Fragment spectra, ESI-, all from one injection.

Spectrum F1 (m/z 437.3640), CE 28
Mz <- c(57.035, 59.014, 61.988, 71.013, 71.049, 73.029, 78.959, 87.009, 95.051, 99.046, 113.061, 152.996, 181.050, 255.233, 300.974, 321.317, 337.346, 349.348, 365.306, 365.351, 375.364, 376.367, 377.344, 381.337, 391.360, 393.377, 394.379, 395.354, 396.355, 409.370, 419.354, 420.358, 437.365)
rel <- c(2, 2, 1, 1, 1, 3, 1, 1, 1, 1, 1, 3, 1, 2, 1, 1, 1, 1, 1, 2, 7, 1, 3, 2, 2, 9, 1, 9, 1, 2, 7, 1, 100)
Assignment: Ion formula C27H49O4-; adduct and structure open. Elutes at 6.2 min.
Annotated peaks: 437.365 = C27H49O4- precursor | 419.354 = C27H47O3- (H2O lost) | 409.370 = C26H49O3- (CO lost) | 395.354 = C25H47O3- (C2H2O lost) | 391.360 = C26H47O2- (CH2O2 lost) | 381.337 = C24H45O3- (C3H4O lost) | 377.344 = C25H45O2- (C2H4O2 lost) | 375.364 = C26H47O- (CH2O3 lost) | 365.306 = C23H41O3- (C4H8O lost) | 349.348 = C24H45O- (C3H4O3 lost) | 321.317 = C22H41O- | 255.233 = C16H31O2- | 113.061 = C6H9O2- | 99.046 = C5H7O2- | 95.051 = C6H7O- | 87.009 = C3H3O3- | 73.029 = C3H5O2- | 59.014 = C2H3O2- | 57.035 = C3H5O-

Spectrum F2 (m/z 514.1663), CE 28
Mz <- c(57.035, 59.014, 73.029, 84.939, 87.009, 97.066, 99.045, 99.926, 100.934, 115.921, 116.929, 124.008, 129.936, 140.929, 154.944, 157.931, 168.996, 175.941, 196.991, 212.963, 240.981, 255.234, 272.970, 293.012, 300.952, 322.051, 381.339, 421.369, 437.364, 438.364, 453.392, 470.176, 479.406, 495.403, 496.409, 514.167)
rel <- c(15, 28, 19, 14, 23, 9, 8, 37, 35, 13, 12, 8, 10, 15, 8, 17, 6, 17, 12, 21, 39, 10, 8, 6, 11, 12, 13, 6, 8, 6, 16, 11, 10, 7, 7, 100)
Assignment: Mass differences fit CO2 to 470.176. By mass alone: 99.045 C5H7O2-, 97.066 C6H9O-, 87.009 C3H3O3-, 59.014 C2H3O2-, 57.035 C3H5O-. No confident formula. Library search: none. Elutes at 6.1 min.

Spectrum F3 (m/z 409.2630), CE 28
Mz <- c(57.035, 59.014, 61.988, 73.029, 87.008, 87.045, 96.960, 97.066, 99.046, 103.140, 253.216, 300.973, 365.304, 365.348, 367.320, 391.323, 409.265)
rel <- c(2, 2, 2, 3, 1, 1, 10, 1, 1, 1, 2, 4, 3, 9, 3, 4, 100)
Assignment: By mass alone: 99.046 C5H7O2-, 97.066 C6H9O-, 87.045 C4H7O2-, 59.014 C2H3O2-, 57.035 C3H5O-. No confident formula. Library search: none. Elutes at 6.2 min.

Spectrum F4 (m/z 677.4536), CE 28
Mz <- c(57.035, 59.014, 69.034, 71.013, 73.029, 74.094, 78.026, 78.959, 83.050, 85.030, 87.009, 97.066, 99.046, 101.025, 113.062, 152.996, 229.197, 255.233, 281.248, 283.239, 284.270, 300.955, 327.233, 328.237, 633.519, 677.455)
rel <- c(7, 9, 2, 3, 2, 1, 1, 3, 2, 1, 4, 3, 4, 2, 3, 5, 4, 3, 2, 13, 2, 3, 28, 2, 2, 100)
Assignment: By mass alone: 113.062 C6H9O2-, 101.025 C4H5O3-, 99.046 C5H7O2-, 97.066 C6H9O-, 87.009 C3H3O3-, 85.030 C4H5O2-, 83.050 C5H7O-, 59.014 C2H3O2-, 57.035 C3H5O-. No confident formula. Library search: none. Elutes at 6.2 min.

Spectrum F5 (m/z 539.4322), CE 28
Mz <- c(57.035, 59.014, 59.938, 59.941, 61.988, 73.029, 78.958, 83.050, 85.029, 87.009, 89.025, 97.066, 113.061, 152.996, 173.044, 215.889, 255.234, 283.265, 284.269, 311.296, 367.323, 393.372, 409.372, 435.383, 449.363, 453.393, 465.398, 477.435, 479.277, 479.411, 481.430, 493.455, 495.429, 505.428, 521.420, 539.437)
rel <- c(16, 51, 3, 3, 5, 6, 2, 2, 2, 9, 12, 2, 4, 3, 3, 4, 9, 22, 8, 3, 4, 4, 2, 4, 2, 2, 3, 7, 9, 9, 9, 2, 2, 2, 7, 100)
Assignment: Candidate ion formulas, none certain: C32H59O6- (59% of fragment height). If right, neutral C32H60O6, [M-H]-. If C32H59O6-: fragments: 521.420 C32H57O5-, 479.411 C30H55O4-, 465.398 C29H53O4-, 449.363 C28H49O4-, 367.323 C23H43O3-, 311.296 C20H39O2-, 283.265 C18H35O2-, 255.234 C16H31O2-, 113.061 C6H9O2-, 97.066 C6H9O-, 89.025 C3H5O3-, 87.009 C3H3O3-, 85.029 C4H5O2-, 73.029 C3H5O2-, 59.014 C2H3O2-, 57.035 C3H5O-. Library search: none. The spectrum may be mixed. Elutes at 6.2 min.

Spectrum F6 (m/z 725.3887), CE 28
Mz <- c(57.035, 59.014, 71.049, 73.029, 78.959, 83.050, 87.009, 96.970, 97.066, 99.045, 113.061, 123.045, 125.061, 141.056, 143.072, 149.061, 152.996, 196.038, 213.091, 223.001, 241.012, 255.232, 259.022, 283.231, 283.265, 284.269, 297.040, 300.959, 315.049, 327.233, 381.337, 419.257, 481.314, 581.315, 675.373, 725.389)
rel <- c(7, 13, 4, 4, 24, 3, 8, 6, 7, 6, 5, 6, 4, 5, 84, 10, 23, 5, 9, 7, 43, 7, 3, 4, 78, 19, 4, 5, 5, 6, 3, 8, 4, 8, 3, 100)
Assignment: By mass alone: 143.072 C7H11O3-, 141.056 C7H9O3-, 123.045 C7H7O2-, 113.061 C6H9O2-, 99.045 C5H7O2-, 97.066 C6H9O-, 87.009 C3H3O3-, 59.014 C2H3O2-, 57.035 C3H5O-. No confident formula. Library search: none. Elutes at 6.1 min.

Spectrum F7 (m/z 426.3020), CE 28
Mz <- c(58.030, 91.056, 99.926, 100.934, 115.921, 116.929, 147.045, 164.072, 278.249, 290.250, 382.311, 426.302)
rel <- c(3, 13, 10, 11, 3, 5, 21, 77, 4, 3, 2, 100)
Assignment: Tentatively the lipid FA 18:2 amide of phenylalanine (C27H41NO3, [M-H]-). Elutes at 6.1 min.
Annotated peaks: 426.302 = C27H40NO3- precursor | 278.249 = C18H32NO- | 164.072 = C9H10NO2- | 147.045 = C9H7O2- | 91.056 = C7H7- | 58.030 = C2H4NO-

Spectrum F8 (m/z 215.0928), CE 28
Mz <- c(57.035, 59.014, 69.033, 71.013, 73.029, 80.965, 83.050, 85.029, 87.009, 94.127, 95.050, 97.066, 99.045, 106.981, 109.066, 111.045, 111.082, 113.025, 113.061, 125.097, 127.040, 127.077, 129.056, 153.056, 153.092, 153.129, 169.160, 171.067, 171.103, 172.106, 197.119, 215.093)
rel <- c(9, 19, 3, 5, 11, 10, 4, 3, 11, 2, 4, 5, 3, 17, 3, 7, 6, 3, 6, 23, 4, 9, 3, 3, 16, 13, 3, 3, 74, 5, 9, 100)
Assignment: Tentative composition C10H15O5-. The spectrum may be mixed. Elutes at 6.2 min.
Annotated peaks: 215.093 = C10H15O5- precursor | 171.103 = C9H15O3- (CO2 lost) | 171.067 = C8H11O4- (C2H4O lost) | 153.092 = C9H13O2- (CH2O3 lost) | 153.056 = C8H9O3- (C2H6O2 lost) | 127.077 = C7H11O2- (C3H4O3 lost) | 127.040 = C6H7O3- (C4H8O2 lost) | 125.097 = C8H13O- (C2H2O4 lost) | 113.061 = C6H9O2- | 113.025 = C5H5O3- | 111.082 = C7H11O- | 111.045 = C6H7O2- | 97.066 = C6H9O- | 95.050 = C6H7O- | 87.009 = C3H3O3- | 85.029 = C4H5O2- | 83.050 = C5H7O- | 73.029 = C3H5O2- | 71.013 = C3H3O2- | 59.014 = C2H3O2- | 57.035 = C3H5O-

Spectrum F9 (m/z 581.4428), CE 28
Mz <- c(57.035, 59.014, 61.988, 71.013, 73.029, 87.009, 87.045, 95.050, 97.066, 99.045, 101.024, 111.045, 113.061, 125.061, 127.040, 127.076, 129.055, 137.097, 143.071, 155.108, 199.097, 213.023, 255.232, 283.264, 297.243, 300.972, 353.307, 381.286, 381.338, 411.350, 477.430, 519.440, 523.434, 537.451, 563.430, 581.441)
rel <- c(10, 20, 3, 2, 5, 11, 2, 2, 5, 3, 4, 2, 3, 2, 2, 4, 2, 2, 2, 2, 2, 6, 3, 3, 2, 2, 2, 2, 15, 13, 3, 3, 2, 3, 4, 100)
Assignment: Tentative composition C34H61O7-. A better scan would help confirm this. Elutes at 6.2 min.
Annotated peaks: 581.441 = C34H61O7- precursor | 563.430 = C34H59O6- (H2O lost) | 411.350 = C25H47O4- | 381.338 = C24H45O3- | 381.286 = C19H41O7- | 353.307 = C22H41O3- | 283.264 = C18H35O2- | 155.108 = C9H15O2- | 143.071 = C7H11O3- | 137.097 = C9H13O- | 129.055 = C6H9O3- | 127.076 = C7H11O2- | 127.040 = C6H7O3- | 125.061 = C7H9O2- | 113.061 = C6H9O2- | 111.045 = C6H7O2- | 101.024 = C4H5O3- | 99.045 = C5H7O2- | 97.066 = C6H9O- | 95.050 = C6H7O- | 87.045 = C4H7O2- | 87.009 = C3H3O3- | 59.014 = C2H3O2- | 57.035 = C3H5O-

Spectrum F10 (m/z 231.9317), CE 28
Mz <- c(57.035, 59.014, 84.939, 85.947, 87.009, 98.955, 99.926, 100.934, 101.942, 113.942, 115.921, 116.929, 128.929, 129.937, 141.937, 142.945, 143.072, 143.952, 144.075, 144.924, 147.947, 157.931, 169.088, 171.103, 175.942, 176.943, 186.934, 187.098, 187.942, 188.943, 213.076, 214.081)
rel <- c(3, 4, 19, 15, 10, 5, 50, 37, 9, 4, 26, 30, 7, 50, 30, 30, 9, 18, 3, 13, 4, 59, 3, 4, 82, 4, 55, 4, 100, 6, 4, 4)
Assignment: Reads as inorganic or metal-containing ion. Elutes at 6.1 min.

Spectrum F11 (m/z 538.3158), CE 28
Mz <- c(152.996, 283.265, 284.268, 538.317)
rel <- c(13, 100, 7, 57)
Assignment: Ion C25H49NO9P-, likely [M-H]- of C25H50NO9P; structure open. Elutes at 6.2 min.
Structure candidates for C25H50NO9P [M-H]-, most likely first: CCCCCCCCCCCCCCCCCC(=O)OCC(O)COP(=O)(O)OCC(N)C(=O)OC, p=22% | CCCCCCCCCCCCCCCCCC(=O)OCC(COP(=O)(O)OCC(N)C(=O)O)OC, p=5% | not listed, p=73%
Annotated peaks: 538.317 = C25H49NO9P- precursor | 283.265 = C18H35O2- | 152.996 = C3H6O5P-

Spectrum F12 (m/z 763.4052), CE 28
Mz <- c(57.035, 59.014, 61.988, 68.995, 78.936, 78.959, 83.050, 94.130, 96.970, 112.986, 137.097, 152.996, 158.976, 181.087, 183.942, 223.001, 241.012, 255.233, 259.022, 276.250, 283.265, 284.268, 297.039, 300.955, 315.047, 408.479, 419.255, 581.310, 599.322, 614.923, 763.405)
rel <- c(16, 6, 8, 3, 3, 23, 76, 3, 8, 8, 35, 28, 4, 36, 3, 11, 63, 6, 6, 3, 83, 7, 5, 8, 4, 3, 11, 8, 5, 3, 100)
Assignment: By mass alone: 137.097 C9H13O-, 83.050 C5H7O-, 59.014 C2H3O2-, 57.035 C3H5O-. No confident formula. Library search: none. Elutes at 6.2 min.

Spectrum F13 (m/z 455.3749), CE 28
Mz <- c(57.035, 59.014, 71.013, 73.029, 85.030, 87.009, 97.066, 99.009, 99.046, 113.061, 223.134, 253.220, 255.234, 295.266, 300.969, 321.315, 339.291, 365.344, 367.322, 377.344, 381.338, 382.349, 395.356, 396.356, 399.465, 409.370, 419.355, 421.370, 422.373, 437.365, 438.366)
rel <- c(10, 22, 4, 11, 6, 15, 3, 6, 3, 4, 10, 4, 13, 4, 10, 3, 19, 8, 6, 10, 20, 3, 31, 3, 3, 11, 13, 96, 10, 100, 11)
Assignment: Mass differences fit H2O to 437.365, 2 H2O to 419.355, CH2O2 to 409.370. By mass alone: 99.009 C4H3O3-, 87.009 C3H3O3-, 85.030 C4H5O2-, 59.014 C2H3O2-, 57.035 C3H5O-. No confident formula. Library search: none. Elutes at 6.2 min.

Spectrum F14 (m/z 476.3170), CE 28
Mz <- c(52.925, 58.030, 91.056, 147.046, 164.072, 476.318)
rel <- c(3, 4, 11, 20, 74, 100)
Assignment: Ion C31H42NO3-, likely [M-H]- of C31H43NO3; structure open. Class: Carboxylic acids and derivatives. Elutes at 6.1 min.
Annotated peaks: 476.318 = C31H42NO3- precursor | 164.072 = C9H10NO2- | 147.046 = C9H7O2- | 91.056 = C7H7- | 58.030 = C2H4NO-

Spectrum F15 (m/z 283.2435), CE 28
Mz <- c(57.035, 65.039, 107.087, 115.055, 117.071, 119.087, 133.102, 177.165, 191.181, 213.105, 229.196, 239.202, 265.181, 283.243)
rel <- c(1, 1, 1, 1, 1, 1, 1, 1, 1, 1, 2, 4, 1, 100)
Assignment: Tentative composition C21H31-. Elutes at 6.1 min.
Structure candidates for C21H32 [M-H]-, most likely first: henicosa-3,6,9,12,15,18-hexaene, CCC=CCC=CCC=CCC=CCC=CCC=CCC, p=44% | not listed, p=56%
Annotated peaks: 283.243 = C21H31- precursor | 229.196 = C17H25- (C4H6 lost) | 191.181 = C14H23- (C7H8 lost) | 177.165 = C13H21- | 133.102 = C10H13- | 119.087 = C9H11- | 117.071 = C9H9- | 115.055 = C9H7- | 107.087 = C8H11- | 65.039 = C5H5-

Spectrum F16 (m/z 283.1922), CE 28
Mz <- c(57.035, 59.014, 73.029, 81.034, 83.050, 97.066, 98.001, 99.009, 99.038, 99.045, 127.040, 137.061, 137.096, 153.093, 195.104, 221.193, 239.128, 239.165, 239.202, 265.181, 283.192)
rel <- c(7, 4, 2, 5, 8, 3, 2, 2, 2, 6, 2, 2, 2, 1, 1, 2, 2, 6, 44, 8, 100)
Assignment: Ion C16H27O4-, likely [M-H]- of C16H28O4; structure open. The spectrum may be mixed. Elutes at 6.2 min.
Annotated peaks: 283.192 = C16H27O4- precursor | 265.181 = C16H25O3- (H2O lost) | 239.202 = C15H27O2- (CO2 lost) | 127.040 = C6H7O3- | 99.045 = C5H7O2- | 99.009 = C4H3O3- | 97.066 = C6H9O- | 83.050 = C5H7O- | 81.034 = C5H5O- | 73.029 = C3H5O2- | 59.014 = C2H3O2- | 57.035 = C3H5O-

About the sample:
Organism or sample type: Mus musculus
Instrument: Thermo Q Exactive HF hybrid Orbitrap
Preparation in this study: Liver homogenised in PBS, SPLASH internal standards, Bligh-Dyer extraction, resuspended in methanol:chloroform 9:1; Vanquish UHPLC with Q Exactive HF, data-dependent acquisition, positive and negative ESI.
Medium: standard chow diet
Material: liver
Dataset: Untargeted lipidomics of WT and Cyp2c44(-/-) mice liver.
